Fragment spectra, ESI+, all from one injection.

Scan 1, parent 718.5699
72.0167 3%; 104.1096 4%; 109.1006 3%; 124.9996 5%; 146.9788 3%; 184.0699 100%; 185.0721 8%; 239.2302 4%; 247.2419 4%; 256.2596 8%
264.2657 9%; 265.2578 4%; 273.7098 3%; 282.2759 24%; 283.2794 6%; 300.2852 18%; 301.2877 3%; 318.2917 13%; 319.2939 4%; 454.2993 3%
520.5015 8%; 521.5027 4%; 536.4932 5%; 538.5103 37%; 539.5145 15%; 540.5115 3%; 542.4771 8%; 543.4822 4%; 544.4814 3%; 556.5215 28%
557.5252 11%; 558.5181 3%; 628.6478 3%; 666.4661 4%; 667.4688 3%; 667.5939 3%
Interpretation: Ion formula probably C40H81NO7P+. A better scan would help confirm this. RT = 651 s

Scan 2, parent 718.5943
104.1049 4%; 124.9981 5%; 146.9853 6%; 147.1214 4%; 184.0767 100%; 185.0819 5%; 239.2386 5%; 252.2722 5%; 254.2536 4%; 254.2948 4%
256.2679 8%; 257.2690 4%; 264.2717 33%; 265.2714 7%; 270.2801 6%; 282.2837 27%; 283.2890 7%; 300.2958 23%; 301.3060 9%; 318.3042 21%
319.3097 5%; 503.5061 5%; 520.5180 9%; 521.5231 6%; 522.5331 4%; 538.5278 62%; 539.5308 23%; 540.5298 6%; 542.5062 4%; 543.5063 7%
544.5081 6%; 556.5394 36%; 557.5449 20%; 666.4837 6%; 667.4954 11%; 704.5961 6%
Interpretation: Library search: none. No formula scored well. Mass differences fit C6H10O5 to 556.5394, C6H12O6 to 538.5278. RT = 652 s

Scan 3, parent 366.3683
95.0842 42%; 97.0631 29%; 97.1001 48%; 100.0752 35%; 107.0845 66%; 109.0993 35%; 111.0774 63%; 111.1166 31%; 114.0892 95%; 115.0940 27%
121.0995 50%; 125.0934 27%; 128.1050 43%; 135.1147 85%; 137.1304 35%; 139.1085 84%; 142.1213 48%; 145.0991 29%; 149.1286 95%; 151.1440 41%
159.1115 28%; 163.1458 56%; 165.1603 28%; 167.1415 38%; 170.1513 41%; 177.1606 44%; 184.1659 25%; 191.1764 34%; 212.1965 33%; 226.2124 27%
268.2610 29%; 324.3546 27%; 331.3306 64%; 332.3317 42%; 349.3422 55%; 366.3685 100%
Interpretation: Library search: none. No formula scored well. Mass differences fit NH3 to 349.3422, H2O + NH3 to 331.3306. Small ions: 111.1166 C8H15+, 97.1001 C7H13+. RT = 697 s

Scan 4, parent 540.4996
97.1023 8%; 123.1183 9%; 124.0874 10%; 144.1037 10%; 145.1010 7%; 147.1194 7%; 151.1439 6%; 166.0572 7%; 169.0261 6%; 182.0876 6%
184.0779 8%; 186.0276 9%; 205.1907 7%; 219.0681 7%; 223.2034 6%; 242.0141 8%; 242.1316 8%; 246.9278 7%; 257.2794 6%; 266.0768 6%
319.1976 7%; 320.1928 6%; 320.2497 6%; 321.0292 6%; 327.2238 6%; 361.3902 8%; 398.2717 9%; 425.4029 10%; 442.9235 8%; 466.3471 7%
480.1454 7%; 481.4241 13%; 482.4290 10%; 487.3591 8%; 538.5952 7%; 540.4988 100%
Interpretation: Ion formula probably C33H66NO4+. RT = 703 s

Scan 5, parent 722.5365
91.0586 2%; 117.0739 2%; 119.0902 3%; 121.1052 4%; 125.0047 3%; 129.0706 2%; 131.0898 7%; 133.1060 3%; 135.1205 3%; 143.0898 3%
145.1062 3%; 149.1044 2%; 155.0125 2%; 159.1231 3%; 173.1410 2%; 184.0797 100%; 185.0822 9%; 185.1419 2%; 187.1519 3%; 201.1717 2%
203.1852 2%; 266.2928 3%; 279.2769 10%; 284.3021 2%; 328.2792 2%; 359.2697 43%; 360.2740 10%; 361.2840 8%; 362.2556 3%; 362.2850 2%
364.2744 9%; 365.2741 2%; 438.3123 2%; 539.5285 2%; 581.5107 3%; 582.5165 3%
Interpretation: Ion formula probably C38H77NO9P+. Some main peaks are unassigned, so the spectrum may be mixed. RT = 707 s

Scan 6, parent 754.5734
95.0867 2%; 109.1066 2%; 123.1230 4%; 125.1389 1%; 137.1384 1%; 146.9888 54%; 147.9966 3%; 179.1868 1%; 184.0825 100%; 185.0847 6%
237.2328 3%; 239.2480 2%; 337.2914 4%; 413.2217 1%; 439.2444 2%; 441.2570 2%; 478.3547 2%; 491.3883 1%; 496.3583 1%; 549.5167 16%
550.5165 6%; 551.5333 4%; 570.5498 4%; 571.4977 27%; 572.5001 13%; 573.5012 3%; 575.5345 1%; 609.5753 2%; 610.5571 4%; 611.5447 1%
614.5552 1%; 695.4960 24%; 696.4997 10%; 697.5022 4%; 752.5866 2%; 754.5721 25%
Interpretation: Ion formula probably C43H81NO7P+. A better scan would help confirm this. RT = 724 s

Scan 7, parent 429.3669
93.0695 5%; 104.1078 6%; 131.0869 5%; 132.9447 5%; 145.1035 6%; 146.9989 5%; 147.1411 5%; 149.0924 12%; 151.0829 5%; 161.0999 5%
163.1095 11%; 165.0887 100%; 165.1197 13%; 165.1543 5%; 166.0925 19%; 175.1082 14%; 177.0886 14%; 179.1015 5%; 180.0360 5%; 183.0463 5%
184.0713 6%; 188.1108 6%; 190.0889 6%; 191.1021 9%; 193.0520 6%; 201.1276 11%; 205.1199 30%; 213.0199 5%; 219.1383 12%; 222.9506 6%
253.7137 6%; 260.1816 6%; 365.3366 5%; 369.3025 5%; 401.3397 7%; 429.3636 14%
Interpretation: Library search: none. No formula scored well. Small ions: 104.1078 C5H14NO+, 93.0695 C7H9+. RT = 731 s

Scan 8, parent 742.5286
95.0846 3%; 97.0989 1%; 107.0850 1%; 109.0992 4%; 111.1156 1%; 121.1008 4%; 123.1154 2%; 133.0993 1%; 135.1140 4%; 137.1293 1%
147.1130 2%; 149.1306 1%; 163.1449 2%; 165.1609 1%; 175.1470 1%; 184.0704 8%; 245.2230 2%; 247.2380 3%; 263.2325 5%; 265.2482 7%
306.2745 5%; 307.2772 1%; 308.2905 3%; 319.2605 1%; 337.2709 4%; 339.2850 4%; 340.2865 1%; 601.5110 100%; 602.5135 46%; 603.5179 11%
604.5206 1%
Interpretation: Ion formula probably C41H75NO8P+. What was isolated is the M+2 isotope of that ion. RT = 738 s

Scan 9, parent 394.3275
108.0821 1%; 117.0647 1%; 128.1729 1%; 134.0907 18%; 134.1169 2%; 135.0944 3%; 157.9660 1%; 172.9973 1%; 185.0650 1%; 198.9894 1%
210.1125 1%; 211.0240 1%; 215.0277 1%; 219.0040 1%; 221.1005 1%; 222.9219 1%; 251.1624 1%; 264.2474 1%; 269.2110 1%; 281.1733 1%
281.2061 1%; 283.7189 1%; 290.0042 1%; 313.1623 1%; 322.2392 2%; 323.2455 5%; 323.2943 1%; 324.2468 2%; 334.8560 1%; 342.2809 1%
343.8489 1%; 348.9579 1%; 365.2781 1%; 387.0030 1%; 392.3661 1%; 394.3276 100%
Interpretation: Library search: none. No formula scored well. Small ions: 134.1169 C6H16NO2+, 117.0647 C4H9N2O2+. RT = 741 s

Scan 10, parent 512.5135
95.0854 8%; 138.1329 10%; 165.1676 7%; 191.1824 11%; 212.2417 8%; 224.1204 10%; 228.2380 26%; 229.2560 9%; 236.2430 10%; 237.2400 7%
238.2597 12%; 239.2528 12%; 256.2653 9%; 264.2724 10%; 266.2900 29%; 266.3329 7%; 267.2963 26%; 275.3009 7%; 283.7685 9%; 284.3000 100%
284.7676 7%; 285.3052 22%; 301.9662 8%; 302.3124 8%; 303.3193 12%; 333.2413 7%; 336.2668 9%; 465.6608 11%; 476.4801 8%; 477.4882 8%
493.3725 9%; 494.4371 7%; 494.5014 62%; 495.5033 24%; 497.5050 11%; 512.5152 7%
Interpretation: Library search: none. No formula scored well. Mass differences fit H2O to 494.5014. Small ions: 95.0854 C7H11+. RT = 750 s

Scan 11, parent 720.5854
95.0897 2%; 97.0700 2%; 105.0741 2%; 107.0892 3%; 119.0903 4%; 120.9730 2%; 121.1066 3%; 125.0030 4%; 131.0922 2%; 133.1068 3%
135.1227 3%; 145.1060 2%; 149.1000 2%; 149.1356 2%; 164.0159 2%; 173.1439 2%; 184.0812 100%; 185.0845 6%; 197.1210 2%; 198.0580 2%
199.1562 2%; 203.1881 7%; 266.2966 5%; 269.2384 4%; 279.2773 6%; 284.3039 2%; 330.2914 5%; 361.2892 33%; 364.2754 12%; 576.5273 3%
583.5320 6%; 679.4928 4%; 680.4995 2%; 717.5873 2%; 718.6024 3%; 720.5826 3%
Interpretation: Ion formula probably C40H83NO7P+. A better scan would help confirm this. RT = 751 s

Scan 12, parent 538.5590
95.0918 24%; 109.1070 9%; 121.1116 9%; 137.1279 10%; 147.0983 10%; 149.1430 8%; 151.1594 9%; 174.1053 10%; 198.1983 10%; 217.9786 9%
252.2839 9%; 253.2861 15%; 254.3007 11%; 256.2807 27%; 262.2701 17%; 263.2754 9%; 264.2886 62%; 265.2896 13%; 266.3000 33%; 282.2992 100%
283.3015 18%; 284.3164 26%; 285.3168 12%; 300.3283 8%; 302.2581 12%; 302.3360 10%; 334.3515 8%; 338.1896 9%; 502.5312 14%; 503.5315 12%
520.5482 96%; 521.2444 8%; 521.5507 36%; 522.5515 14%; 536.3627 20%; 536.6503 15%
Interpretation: Ion formula probably C35H72NO2+. A better scan would help confirm this. Some main peaks are unassigned, so the spectrum may be mixed. RT = 759 s

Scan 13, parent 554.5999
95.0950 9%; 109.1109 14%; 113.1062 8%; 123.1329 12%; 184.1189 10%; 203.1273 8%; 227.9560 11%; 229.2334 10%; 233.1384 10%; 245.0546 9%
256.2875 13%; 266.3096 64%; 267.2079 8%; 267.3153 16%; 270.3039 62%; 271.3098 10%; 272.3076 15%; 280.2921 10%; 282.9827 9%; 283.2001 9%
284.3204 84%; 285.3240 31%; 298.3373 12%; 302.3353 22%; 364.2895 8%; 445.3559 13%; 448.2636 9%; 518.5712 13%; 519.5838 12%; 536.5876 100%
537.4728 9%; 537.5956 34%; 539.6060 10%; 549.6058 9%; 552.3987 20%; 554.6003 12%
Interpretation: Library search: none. No formula scored well. Mass differences fit H2O to 536.5876. Small ions: 113.1062 C6H13N2+. RT = 792 s

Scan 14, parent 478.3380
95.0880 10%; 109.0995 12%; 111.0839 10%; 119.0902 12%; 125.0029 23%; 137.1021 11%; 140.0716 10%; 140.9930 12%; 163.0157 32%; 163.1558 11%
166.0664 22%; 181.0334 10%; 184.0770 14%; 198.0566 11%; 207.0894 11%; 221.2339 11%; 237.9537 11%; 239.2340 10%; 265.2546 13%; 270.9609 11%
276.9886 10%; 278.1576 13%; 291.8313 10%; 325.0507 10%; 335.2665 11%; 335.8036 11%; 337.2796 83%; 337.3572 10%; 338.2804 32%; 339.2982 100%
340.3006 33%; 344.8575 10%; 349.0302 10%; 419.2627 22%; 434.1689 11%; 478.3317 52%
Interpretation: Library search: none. No formula scored well. Mass differences fit C3H9N to 419.2627. Small ions: 163.1558 C6H19N4O+. RT = 979 s

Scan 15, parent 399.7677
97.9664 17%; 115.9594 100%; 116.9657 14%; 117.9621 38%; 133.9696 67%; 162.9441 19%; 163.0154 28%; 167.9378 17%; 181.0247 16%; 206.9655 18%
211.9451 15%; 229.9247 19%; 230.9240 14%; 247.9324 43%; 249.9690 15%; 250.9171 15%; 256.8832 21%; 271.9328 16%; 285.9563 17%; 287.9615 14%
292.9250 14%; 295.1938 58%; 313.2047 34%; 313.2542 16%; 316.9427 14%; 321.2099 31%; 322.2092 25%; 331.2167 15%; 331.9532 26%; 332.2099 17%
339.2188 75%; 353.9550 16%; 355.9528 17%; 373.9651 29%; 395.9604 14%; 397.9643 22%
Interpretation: Likely inorganic or metal-containing ion. A better scan would help confirm this. RT = 993 s

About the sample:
Organism: Homo sapiens
MS platform: maXis
Sample metadata: material: gastrointestinal mucosal biopsy or stool; method: organic extract, maXis
Dataset: Human dataset
